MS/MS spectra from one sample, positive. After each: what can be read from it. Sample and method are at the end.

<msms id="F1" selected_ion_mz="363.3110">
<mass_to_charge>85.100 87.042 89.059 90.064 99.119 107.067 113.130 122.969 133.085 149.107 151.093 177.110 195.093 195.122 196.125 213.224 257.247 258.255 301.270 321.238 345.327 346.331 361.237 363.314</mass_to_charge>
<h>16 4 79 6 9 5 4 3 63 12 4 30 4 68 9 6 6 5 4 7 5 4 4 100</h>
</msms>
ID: Formula candidates: C20H43O5+, score 0.62. Top candidate: [M+H]+ of C20H42O5. If C20H43O5+: main product ions: 257.247 C16H33O2+, 195.122 C8H19O5+. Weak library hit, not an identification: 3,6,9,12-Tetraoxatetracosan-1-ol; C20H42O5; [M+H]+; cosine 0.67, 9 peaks. RT = 6.6 min

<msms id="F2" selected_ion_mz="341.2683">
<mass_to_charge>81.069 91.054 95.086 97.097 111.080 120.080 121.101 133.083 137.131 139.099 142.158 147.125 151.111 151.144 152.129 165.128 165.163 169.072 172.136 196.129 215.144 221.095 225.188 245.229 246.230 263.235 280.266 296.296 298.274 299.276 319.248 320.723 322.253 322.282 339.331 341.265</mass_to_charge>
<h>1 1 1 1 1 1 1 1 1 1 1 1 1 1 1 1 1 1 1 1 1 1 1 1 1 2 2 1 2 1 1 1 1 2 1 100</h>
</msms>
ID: By mass alone: 165.163 C12H21+, 151.111 C10H15O+, 142.158 C9H20N+, 121.101 C9H13+, 111.080 C7H11O+, 91.054 C7H7+. Possible markers: 91.054 (benzyl or tropylium). No formula scored well. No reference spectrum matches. RT = 6.7 min

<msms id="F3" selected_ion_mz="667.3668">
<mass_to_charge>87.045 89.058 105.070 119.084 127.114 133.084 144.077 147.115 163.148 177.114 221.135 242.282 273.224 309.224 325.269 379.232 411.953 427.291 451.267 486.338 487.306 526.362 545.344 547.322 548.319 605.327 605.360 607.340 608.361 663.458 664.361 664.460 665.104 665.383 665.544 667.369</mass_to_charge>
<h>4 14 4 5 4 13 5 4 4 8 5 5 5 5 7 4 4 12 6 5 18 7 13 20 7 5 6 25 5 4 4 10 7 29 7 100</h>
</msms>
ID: By mass alone: 144.077 C5H10N3O2+, 105.070 C8H9+. No formula scored well. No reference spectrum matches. RT = 6.7 min

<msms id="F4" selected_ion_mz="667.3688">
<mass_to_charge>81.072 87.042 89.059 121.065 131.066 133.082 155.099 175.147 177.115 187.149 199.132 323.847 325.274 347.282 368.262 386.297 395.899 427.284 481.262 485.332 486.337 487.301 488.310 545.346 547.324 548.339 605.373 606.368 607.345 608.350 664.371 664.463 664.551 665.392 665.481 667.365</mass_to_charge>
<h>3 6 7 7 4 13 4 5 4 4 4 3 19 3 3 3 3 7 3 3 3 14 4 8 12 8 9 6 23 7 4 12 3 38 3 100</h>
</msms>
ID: Precursor loses C2H4O2 to 607.345. By mass alone: 89.059 C4H9O2+. Possible markers: 89.059 (polyethylene glycol unit). No formula scored well. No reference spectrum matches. RT = 6.7 min

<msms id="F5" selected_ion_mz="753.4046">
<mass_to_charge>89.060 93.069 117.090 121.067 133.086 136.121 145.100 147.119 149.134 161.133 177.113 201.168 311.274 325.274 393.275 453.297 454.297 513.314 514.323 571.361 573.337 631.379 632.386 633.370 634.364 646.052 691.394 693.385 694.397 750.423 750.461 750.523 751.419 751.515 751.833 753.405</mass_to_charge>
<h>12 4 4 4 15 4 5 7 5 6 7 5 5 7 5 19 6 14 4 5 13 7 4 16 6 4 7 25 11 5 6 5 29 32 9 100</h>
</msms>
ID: By mass alone: 161.133 C12H17+, 145.100 C11H13+, 133.086 C6H13O3+, 117.090 C6H13O2+, 93.069 C7H9+, 89.060 C4H9O2+. Possible markers: 133.086 (polyethylene glycol unit), 89.060 (polyethylene glycol unit). No formula scored well. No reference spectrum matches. RT = 6.7 min

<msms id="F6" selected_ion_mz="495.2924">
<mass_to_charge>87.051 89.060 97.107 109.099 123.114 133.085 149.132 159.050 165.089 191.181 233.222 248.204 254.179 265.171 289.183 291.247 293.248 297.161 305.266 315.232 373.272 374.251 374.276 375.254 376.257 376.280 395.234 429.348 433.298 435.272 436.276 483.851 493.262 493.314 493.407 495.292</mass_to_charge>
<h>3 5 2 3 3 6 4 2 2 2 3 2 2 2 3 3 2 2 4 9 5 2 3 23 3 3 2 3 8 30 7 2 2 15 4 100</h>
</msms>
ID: Best ion formula, uncertain: C25H44NaO8+. RT = 6.7 min

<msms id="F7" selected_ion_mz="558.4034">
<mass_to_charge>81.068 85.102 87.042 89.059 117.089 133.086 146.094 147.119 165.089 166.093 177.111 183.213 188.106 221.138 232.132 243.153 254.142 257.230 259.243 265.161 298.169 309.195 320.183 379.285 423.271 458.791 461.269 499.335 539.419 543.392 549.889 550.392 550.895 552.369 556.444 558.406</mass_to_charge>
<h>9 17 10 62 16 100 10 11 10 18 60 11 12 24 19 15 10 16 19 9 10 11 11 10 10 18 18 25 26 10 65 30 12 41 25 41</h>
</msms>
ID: By mass alone: 133.086 C6H13O3+, 89.059 C4H9O2+. Possible markers: 133.086 (polyethylene glycol unit), 89.059 (polyethylene glycol unit). No formula scored well. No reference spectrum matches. RT = 6.7 min

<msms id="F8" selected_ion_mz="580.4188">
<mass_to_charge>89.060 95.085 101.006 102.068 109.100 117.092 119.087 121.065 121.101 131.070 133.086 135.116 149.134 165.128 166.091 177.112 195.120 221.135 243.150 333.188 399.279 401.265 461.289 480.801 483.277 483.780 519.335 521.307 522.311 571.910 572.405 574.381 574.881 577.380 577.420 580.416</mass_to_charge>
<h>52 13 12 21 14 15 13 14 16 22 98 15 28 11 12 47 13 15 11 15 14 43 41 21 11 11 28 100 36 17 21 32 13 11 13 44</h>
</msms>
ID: By mass alone: 133.086 C6H13O3+, 131.070 C6H11O3+, 121.101 C9H13+, 121.065 C8H9O+, 95.085 C7H11+. Possible markers: 133.086 (polyethylene glycol unit). No formula scored well. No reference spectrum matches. RT = 6.7 min

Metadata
Sample origin: Homo sapiens
Instrument: maXis
Study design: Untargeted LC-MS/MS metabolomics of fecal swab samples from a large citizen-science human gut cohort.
Material: feces
Extract: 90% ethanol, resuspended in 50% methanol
Title: AmericanGut3K dataset
